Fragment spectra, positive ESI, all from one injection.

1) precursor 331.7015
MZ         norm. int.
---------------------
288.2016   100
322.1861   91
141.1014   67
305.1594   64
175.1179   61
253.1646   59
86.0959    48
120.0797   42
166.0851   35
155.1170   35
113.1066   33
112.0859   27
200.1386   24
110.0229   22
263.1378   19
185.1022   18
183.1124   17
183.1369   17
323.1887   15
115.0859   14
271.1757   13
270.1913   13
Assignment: Small ions: 120.0797 C8H10N+, 115.0859 C5H11N2O+, 113.1066 C6H13N2+, 112.0859 C5H10N3+, 110.0229 C5H4NO2+, 86.0959 C5H12N+. Elutes at 3.5 min.

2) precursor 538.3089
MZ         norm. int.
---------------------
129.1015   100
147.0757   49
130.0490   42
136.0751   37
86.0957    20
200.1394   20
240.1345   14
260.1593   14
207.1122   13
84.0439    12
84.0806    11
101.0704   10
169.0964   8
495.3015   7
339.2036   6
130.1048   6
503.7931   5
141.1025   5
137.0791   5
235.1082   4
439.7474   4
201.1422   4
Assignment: Small ions: 147.0757 C5H11N2O3+, 141.1025 C7H13N2O+, 130.0490 C5H8NO3+, 101.0704 C4H9N2O+, 86.0957 C5H12N+, 84.0806 C5H10N+, 84.0439 C4H6NO+. Elutes at 3.2 min.

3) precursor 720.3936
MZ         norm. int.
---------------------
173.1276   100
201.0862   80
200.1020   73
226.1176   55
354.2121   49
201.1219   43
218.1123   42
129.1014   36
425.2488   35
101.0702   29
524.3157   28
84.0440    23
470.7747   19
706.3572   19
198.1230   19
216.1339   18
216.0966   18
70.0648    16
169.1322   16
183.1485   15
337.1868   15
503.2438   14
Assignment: Small ions: 101.0702 C4H9N2O+, 84.0440 C4H6NO+, 70.0648 C4H8N+. Elutes at 3.5 min.

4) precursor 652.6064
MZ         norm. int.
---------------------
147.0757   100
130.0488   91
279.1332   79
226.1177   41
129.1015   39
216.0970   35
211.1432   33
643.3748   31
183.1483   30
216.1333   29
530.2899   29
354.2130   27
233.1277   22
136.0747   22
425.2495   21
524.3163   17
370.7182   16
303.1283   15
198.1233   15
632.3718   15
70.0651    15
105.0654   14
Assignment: Small ions: 147.0757 C5H11N2O3+, 130.0488 C5H8NO3+, 105.0654 C3H9N2O2+, 70.0651 C4H8N+. Elutes at 3.3 min.

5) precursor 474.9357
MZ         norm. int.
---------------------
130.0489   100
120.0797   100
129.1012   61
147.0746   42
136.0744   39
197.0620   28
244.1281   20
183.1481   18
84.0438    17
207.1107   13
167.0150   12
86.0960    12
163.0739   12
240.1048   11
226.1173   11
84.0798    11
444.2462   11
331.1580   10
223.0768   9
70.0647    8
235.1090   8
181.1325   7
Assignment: Small ions: 130.0489 C5H8NO3+, 120.0797 C8H10N+, 86.0960 C5H12N+, 84.0798 C5H10N+, 84.0438 C4H6NO+, 70.0647 C4H8N+. Elutes at 3.5 min.

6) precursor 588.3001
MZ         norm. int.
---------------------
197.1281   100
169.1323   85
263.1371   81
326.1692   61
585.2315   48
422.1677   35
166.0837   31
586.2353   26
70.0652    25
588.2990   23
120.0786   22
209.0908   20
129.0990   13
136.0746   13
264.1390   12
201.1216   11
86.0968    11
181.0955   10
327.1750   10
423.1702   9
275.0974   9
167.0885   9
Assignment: Likely CC(C)C(NC(=O)C1CCCN1)C(=O)NC(CCC(=O)O)C(=O)N1CCCC1C(=O)NC(Cc1ccccc1)C(=O)O or a close isomer (C29H41N5O8, [M+H]+). Class: Polypeptides. Elutes at 3.3 min.
Candidates for C29H41N5O8 [M+H]+, with the chance of each: 75% CC(C)C(NC(=O)C1CCCN1)C(=O)NC(CCC(=O)O)C(=O)N1CCCC1C(=O)NC(Cc1ccccc1)C(=O)O; 25% other
Annotated peaks: 70.0652 C4H8N+; 86.0968 C5H12N+; 136.0746 C8H10NO+; 169.1323 C9H17N2O+; 181.0955 C7H11N5O+•; 197.1281 C10H17N2O2+; 209.0908 C10H13N2O3+; 275.0974 C9H15N4O6+; 326.1692 C15H24N3O5+; 422.1677 C18H24N5O7+; 588.2990 C29H42N5O8+ (precursor)

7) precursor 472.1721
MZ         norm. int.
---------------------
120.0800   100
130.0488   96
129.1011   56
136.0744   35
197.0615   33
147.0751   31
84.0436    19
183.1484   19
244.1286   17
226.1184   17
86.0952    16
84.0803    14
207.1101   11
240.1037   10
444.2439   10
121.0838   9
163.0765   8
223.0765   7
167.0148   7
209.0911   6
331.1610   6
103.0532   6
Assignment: C20H30N3O8S+; most likely C20H29N3O8S as [M+H]+. No structure assigned. A better scan would help confirm this. Elutes at 3.5 min.
Annotated peaks: 84.0436 C4H6NO+; 84.0803 C5H10N+; 103.0532 C8H7+; 120.0800 C8H10N+; 129.1011 C6H13N2O+; 130.0488 C5H8NO3+; 147.0751 C5H11N2O3+; 183.1484 C10H19N2O+; 209.0911 C10H13N2O3+; 226.1184 C10H16N3O3+; 240.1037 C12H18NO2S+; 244.1286 C10H18N3O4+

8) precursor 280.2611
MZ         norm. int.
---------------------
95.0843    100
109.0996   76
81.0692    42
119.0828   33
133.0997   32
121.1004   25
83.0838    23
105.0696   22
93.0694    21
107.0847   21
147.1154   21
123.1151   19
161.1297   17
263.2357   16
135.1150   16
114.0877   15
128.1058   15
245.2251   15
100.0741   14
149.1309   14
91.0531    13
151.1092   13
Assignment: Small ions: 121.1004 C9H13+, 107.0847 C8H11+, 93.0694 C7H9+, 81.0692 C6H9+. Elutes at 7.5 min.

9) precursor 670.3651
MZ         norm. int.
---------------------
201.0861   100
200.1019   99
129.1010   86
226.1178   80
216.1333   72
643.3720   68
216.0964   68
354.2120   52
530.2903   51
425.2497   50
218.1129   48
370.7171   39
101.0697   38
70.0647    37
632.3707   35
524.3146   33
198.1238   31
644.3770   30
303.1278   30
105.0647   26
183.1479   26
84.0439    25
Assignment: Small ions: 105.0647 C3H9N2O2+, 84.0439 C4H6NO+, 70.0647 C4H8N+. Elutes at 3.4 min.

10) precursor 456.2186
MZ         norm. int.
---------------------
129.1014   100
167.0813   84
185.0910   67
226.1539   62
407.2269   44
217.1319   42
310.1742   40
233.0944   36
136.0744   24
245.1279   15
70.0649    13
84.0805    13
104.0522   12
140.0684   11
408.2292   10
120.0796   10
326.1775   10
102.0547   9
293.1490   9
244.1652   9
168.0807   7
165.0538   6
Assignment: Small ions: 102.0547 C4H8NO2+, 84.0805 C5H10N+, 70.0649 C4H8N+. Formula candidates: C17H34N3O11+ (score 0.20, explains 87%). Elutes at 3.4 min.

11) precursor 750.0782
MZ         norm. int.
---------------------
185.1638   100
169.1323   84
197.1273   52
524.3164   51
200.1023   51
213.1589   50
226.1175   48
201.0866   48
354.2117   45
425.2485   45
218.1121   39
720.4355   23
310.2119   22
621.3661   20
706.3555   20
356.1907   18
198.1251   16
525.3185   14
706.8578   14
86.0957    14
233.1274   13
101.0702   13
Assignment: Small ions: 101.0702 C4H9N2O+, 86.0957 C5H12N+. Elutes at 3.5 min.

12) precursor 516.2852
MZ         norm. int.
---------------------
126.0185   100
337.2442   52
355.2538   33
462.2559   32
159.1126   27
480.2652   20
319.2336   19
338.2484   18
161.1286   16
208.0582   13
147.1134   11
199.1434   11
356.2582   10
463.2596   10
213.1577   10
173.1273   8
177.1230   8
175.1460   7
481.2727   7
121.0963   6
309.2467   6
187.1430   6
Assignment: Small ions: 126.0185 C5H4NO3+, 121.0963 C4H13N2O2+. Elutes at 4.1 min.

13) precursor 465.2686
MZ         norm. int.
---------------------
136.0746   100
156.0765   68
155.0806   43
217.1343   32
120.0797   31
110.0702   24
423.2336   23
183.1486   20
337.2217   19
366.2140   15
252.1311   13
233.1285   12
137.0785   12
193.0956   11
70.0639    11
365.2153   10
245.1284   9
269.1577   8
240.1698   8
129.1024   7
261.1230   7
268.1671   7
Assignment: Small ions: 129.1024 C6H13N2O+, 120.0797 C8H10N+, 110.0702 C5H8N3+. Elutes at 3.4 min.

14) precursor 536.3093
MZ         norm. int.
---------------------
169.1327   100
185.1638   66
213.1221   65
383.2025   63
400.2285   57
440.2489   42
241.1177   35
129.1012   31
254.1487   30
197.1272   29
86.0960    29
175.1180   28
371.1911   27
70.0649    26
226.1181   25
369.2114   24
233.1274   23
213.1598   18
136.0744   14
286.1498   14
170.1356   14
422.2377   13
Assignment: C26H42N5O7+; most likely C26H41N5O7 as [M+H]+. No structure assigned. Class: Polypeptides. A better scan would help confirm this. Elutes at 3.4 min.
Annotated peaks: 70.0649 C4H8N+; 86.0960 C5H12N+; 129.1012 C6H13N2O+; 169.1327 C9H17N2O+; 175.1180 C6H15N4O2+; 185.1638 C10H21N2O+; 197.1272 C10H17N2O2+; 213.1221 C10H17N2O3+; 213.1598 C11H21N2O2+; 226.1181 C10H16N3O3+; 233.1274 C13H17N2O2+; 241.1177 C11H17N2O4+; 254.1487 C12H20N3O3+; 286.1498 C11H20N5O4+; 369.2114 C17H29N4O5+; 371.1911 C16H27N4O6+; 383.2025 C18H29N3O6+•; 400.2285 C18H32N4O6+•; 422.2377 C20H32N5O5+; 440.2489 C20H34N5O6+ (loss of C6H8O)

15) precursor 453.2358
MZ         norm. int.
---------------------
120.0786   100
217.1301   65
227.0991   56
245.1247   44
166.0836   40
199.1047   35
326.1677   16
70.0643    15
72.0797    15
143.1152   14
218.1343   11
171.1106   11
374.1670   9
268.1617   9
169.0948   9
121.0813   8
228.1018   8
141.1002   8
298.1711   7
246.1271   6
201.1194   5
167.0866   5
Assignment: Small ions: 72.0797 C4H10N+, 70.0643 C4H8N+. Elutes at 4.2 min.

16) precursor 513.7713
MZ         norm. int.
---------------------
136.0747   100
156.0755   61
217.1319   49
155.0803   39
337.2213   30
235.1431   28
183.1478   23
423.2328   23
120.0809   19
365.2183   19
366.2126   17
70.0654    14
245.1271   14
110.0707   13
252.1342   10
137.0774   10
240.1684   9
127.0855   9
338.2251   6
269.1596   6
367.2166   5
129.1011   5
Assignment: Small ions: 120.0809 C8H10N+, 110.0707 C5H8N3+, 70.0654 C4H8N+. Elutes at 3.6 min.

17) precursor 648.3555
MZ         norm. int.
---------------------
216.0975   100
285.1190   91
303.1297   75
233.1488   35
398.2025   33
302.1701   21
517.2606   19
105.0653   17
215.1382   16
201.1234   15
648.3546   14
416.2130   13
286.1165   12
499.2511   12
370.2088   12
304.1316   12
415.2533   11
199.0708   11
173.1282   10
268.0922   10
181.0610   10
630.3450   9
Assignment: C27H50N7O11+; most likely C27H49N7O11 as [M+H]+. No structure assigned. Elutes at 3.2 min.
Annotated peaks: 105.0653 C3H9N2O2+; 173.1282 C8H17N2O2+; 181.0610 C8H9N2O3+; 199.0708 C8H11N2O4+; 201.1234 C9H17N2O3+; 215.1382 C10H19N2O3+; 233.1488 C10H21N2O4+; 370.2088 C16H28N5O5+; 630.3450 C27H48N7O10+ (loss of H2O); 648.3546 C27H50N7O11+ (precursor)

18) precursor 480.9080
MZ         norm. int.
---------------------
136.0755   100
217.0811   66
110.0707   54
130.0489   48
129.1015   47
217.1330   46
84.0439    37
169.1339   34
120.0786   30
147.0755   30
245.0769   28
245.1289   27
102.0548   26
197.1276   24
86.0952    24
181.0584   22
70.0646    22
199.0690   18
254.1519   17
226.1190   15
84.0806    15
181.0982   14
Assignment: Small ions: 169.1339 C9H17N2O+, 147.0755 C5H11N2O3+, 130.0489 C5H8NO3+, 110.0707 C5H8N3+, 102.0548 C4H8NO2+, 84.0806 C5H10N+, 84.0439 C4H6NO+, 70.0646 C4H8N+. Elutes at 3.3 min.

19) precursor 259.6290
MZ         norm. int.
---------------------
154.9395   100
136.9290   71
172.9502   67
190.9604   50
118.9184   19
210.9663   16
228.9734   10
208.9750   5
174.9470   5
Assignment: Likely inorganic or metal-containing ion. Elutes at 6.6 min.

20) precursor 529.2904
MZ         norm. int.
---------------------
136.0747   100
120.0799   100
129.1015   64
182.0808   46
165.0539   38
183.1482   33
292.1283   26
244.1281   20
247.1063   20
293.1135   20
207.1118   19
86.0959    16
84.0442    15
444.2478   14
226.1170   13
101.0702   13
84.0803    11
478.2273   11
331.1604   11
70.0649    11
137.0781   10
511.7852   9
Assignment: Small ions: 120.0799 C8H10N+, 101.0702 C4H9N2O+, 86.0959 C5H12N+, 84.0803 C5H10N+, 84.0442 C4H6NO+, 70.0649 C4H8N+. Elutes at 3.7 min.

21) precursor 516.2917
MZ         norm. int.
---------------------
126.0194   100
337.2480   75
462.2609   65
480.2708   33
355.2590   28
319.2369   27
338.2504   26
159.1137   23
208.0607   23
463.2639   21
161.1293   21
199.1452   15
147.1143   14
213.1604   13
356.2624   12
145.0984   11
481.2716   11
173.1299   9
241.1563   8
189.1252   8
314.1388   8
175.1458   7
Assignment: Tentative composition C26H44NO7S+. The selected precursor is its M+2 isotope peak. Elutes at 4.0 min.

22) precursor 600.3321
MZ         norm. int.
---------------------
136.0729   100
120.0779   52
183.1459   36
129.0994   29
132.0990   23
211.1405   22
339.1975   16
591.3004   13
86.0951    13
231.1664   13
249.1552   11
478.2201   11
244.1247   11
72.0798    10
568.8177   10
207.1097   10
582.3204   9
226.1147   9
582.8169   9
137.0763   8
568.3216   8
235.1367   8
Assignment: Small ions: 72.0798 C4H10N+. Elutes at 4.2 min.

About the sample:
Organism: Mus musculus
Acquired on: impact
Method: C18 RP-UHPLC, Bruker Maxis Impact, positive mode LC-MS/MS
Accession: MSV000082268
